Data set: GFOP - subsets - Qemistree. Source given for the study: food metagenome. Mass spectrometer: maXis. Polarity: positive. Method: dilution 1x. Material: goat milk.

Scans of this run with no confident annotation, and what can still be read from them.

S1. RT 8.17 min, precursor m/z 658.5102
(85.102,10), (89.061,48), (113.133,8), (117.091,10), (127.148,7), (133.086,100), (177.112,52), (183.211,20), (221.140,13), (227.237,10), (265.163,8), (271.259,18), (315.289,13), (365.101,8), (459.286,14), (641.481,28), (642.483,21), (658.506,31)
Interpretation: C33H72NO11+; most likely C33H68O11 as [M+NH4]+. No structure assigned. Likely class: Organooxygen compounds.
Assigned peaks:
89.061 C4H9O2+
113.133 C8H17+
117.091 C6H13O2+
127.148 C9H19+
133.086 C6H13O3+
177.112 C8H17O4+
183.211 C13H27+
227.237 C15H31O+
265.163 C12H25O6+
315.289 C19H39O3+
641.481 C33H69O11+
658.506 C33H72NO11+ precursor
Ranked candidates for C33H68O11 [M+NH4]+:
C13-Alcohol-10-ethoxylate, CCCCCCCCCCCCCOCCOCCOCCOCCOCCOCCOCCOCCOCCOCCO 0.26
CC(C)CCCCCCCCCCOCCOCCOCCOCCOCCOCCOCCOCCOCCOCCO 0.09
other 0.65

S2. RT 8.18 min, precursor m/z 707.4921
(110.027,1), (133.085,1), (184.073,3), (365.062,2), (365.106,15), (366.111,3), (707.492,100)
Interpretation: [M+Na]+ of C35H72O12; a weak lead is CCCCCCCCCCCCCOCCOCCOCCOCCOCCOCCOCCOCCOCCOCCOCCO or something close to it. Likely class: Organooxygen compounds. Another ion of the same compound would help confirm this.
Assigned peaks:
133.085 C6H13O3+
184.073 C9H12O4+•
707.492 C35H72NaO12+ precursor

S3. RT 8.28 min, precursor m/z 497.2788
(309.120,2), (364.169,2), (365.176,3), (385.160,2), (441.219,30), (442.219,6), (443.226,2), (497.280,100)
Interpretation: The ion is C28H43NaO4P+. Another ion of the same compound would help confirm this.

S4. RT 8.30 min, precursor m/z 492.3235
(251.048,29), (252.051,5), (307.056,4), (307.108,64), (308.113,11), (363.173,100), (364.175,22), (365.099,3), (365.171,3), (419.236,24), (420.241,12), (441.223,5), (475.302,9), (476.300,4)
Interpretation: Tentatively bis(2,4-ditert-butylphenyl) hydrogen phosphate, CC(C)(C)c1ccc(OP(=O)(O)Oc2ccc(C(C)(C)C)cc2C(C)(C)C)c(C(C)(C)C)c1 (C28H43O4P, [M+NH4]+). Likely class: Organic phosphoric acids and derivatives.
Assigned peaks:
251.048 C12H12O4P+
307.108 C16H20O4P+
363.173 C20H28O4P+
419.236 C24H36O4P+
Ranked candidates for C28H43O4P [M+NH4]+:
bis(2,4-ditert-butylphenyl) hydrogen phosphate, CC(C)(C)c1ccc(OP(=O)(O)Oc2ccc(C(C)(C)C)cc2C(C)(C)C)c(C(C)(C)C)c1 0.64
bis(2,6-ditert-butylphenyl) hydrogen phosphate, CC(C)(C)c1cccc(C(C)(C)C)c1OP(=O)(O)Oc1c(C(C)(C)C)cccc1C(C)(C)C 0.04
bis(3,5-ditert-butylphenyl) hydrogen phosphate, CC(C)(C)c1cc(OP(=O)(O)Oc2cc(C(C)(C)C)cc(C(C)(C)C)c2)cc(C(C)(C)C)c1 0.03
other 0.29

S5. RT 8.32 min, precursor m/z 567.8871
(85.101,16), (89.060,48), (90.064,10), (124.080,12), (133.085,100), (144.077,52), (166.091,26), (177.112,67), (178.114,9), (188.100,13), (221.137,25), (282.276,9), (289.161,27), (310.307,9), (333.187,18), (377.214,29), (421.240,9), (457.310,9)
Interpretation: By mass alone: 89.060 C4H9O2+, 85.101 C6H13+. Often a marker: 89.060 (polyethylene glycol unit); isomers are possible. No formula scored well. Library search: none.

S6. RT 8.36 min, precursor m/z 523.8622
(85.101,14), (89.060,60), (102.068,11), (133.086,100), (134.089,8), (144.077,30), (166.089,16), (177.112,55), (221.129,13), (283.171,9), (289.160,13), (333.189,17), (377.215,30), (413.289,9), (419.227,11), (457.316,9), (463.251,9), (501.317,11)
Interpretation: By mass alone: 89.060 C4H9O2+, 85.101 C6H13+. Often a marker: 89.060 (polyethylene glycol unit); isomers are possible. No formula scored well. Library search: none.

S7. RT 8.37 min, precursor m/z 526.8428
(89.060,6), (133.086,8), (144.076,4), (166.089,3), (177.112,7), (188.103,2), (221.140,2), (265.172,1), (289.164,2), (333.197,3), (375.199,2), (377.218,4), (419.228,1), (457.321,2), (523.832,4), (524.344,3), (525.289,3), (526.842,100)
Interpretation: By mass alone: 144.076 C5H10N3O2+, 133.086 C6H13O3+, 89.060 C4H9O2+. Often a marker: 133.086 (polyethylene glycol unit), 89.060 (polyethylene glycol unit); isomers are possible. No formula scored well. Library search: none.

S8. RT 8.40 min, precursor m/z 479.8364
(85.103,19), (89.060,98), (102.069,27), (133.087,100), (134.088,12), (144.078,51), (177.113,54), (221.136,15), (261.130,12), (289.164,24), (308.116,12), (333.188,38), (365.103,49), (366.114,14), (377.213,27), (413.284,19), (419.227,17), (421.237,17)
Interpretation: By mass alone: 133.087 C6H13O3+, 89.060 C4H9O2+. Often a marker: 133.087 (polyethylene glycol unit), 89.060 (polyethylene glycol unit); isomers are possible. No formula scored well. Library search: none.

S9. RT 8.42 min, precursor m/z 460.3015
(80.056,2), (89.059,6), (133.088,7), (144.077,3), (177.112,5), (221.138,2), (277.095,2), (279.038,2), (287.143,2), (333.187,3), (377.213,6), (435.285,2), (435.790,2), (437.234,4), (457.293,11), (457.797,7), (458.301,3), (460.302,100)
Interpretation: By mass alone: 144.077 C5H10N3O2+, 89.059 C4H9O2+. Often a marker: 89.059 (polyethylene glycol unit); isomers are possible. No formula scored well. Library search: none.

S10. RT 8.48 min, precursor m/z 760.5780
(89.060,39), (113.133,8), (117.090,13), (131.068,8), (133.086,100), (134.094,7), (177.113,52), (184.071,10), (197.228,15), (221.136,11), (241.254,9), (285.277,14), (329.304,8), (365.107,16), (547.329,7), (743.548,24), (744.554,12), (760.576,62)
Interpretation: By mass alone: 133.086 C6H13O3+, 113.133 C8H17+, 89.060 C4H9O2+. Often a marker: 133.086 (polyethylene glycol unit), 89.060 (polyethylene glycol unit); isomers are possible. No formula scored well. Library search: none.

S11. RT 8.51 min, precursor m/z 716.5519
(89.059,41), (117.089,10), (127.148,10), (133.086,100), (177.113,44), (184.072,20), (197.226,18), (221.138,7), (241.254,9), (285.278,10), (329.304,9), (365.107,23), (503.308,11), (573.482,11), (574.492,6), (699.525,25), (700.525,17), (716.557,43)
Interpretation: [M+NH4]+ of C36H74O12; a weak lead is CCCCCCCCCCCCCCOCCOCCOCCOCCOCCOCCOCCOCCOCCOCCOCCO or something close to it. Likely class: Organooxygen compounds.
Assigned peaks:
89.059 C4H9O2+
127.148 C9H19+
133.086 C6H13O3+
177.113 C8H17O4+
197.226 C14H29+
221.138 C10H21O5+
241.254 C16H33O+
285.278 C18H37O2+
329.304 C20H41O3+
503.308 C22H47O12+
699.525 C36H75O12+
716.557 C36H78NO12+ precursor
Ranked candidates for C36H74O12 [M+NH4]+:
CCCCCCCCCCCCCCOCCOCCOCCOCCOCCOCCOCCOCCOCCOCCOCCO 0.21
other 0.79

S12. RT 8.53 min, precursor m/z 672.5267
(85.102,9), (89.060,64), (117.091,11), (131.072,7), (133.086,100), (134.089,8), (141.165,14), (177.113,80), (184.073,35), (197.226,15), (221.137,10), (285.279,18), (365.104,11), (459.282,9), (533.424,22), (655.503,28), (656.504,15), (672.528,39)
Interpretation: By mass alone: 133.086 C6H13O3+, 89.060 C4H9O2+. Often a marker: 133.086 (polyethylene glycol unit), 89.060 (polyethylene glycol unit); isomers are possible. No formula scored well. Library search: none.

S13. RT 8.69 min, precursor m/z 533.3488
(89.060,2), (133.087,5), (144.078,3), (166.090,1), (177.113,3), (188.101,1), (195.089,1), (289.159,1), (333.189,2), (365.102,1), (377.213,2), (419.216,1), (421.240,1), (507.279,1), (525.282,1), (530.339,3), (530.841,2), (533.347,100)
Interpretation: By mass alone: 89.060 C4H9O2+. Often a marker: 89.060 (polyethylene glycol unit); isomers are possible. No formula scored well. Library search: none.

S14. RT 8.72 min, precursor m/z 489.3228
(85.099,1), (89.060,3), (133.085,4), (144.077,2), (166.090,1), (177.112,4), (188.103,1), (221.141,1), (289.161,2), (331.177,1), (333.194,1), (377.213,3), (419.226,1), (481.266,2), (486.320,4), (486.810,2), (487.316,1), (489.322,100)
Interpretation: By mass alone: 144.077 C5H10N3O2+, 89.060 C4H9O2+. Often a marker: 89.060 (polyethylene glycol unit); isomers are possible. No formula scored well. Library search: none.

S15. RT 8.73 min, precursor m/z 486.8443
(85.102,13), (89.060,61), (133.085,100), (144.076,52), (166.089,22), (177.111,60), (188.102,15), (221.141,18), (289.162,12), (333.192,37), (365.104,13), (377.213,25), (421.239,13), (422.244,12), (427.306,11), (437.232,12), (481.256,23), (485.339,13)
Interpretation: By mass alone: 89.060 C4H9O2+, 85.102 C6H13+. Often a marker: 89.060 (polyethylene glycol unit); isomers are possible. No formula scored well. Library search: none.

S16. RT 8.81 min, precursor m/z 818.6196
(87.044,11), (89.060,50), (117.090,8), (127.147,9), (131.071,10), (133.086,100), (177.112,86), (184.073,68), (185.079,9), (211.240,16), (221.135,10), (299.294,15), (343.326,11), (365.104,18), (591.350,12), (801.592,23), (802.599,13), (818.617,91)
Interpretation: Neutral losses: NH3 to 801.592. By mass alone: 133.086 C6H13O3+, 89.060 C4H9O2+, 87.044 C4H7O2+. Often a marker: 133.086 (polyethylene glycol unit), 89.060 (polyethylene glycol unit); isomers are possible. No formula scored well. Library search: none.

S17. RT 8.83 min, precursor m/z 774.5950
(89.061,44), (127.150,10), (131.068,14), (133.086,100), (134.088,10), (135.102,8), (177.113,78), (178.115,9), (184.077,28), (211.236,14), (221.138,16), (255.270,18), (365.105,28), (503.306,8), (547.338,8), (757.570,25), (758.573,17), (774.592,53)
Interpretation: Neutral losses: NH3 to 757.570. By mass alone: 135.102 C6H15O3+, 133.086 C6H13O3+. Often a marker: 133.086 (polyethylene glycol unit); isomers are possible. No formula scored well. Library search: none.

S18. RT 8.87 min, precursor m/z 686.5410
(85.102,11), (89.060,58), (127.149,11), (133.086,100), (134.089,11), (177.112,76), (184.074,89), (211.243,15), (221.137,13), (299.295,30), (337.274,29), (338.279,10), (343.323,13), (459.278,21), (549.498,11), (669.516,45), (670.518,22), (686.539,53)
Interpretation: Neutral losses: NH3 to 669.516. By mass alone: 89.060 C4H9O2+. Often a marker: 89.060 (polyethylene glycol unit); isomers are possible. No formula scored well. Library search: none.

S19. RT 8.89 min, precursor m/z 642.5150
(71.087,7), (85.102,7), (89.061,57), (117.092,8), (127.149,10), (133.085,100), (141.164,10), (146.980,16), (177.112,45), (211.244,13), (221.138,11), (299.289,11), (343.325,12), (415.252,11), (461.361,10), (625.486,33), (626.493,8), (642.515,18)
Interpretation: Tentative composition C33H72NO10+. The call may need more than this one scan.
Assigned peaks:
89.061 C4H9O2+
117.092 C6H13O2+
127.149 C9H19+
133.085 C6H13O3+
141.164 C10H21+
177.112 C8H17O4+
221.138 C10H21O5+
343.325 C24H41N+•
625.486 C33H69O10+
642.515 C33H72NO10+ precursor
Ranked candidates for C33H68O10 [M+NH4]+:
CCCCCCCCCCCCCCCOCCOCCOCCOCCOCCOCCOCCOCCOCCO 0.25
other 0.75

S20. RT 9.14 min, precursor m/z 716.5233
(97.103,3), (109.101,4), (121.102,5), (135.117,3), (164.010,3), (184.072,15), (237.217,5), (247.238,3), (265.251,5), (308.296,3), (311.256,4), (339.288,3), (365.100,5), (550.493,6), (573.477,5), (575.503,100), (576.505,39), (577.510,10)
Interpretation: The ion is C39H75NO8P+. Likely class: Glycerophospholipids. A better scan would help confirm this.
Assigned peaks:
575.503 C37H67O4+

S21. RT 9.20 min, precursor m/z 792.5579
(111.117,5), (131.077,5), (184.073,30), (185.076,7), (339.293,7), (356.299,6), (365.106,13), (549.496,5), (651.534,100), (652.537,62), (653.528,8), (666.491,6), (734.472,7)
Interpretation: The ion is C45H79NO8P+.

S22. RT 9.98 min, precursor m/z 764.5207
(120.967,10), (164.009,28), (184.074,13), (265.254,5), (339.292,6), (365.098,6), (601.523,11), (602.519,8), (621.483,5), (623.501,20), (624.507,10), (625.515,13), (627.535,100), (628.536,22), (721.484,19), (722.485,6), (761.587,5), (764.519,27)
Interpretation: Tentative composition C43H75NO8P+.
Assigned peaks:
184.074 C5H15NO4P+
601.523 C42H67NO+•
621.483 C34H70O7P+
627.535 C41H71O4+
764.519 C43H75NO8P+ precursor

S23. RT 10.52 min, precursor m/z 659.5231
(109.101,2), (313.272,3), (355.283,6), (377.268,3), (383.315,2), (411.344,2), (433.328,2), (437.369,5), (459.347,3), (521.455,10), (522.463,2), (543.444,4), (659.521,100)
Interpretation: C39H72NaO6+; most likely C39H72O6 as [M+Na]+. No structure assigned. Likely class: Glycerolipids. A better scan would help confirm this.
Assigned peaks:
109.101 C8H13+
377.268 C23H37O4+
411.344 C23H48NaO4+
433.328 C25H46NaO4+
459.347 C27H48NaO4+
659.521 C39H72NaO6+ precursor

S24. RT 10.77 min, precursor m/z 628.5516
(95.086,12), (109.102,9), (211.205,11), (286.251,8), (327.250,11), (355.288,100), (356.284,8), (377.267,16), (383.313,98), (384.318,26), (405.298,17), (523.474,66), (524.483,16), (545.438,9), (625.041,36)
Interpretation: By mass alone: 109.102 C8H13+, 95.086 C7H11+. No formula scored well. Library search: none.

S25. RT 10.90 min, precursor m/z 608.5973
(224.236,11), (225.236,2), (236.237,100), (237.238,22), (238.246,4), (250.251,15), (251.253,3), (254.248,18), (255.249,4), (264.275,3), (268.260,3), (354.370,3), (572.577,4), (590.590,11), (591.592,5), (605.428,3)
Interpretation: Tentative composition C39H78NO3+. The call may need more than this one scan.
Assigned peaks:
236.237 C16H30N+
254.248 C16H32NO+
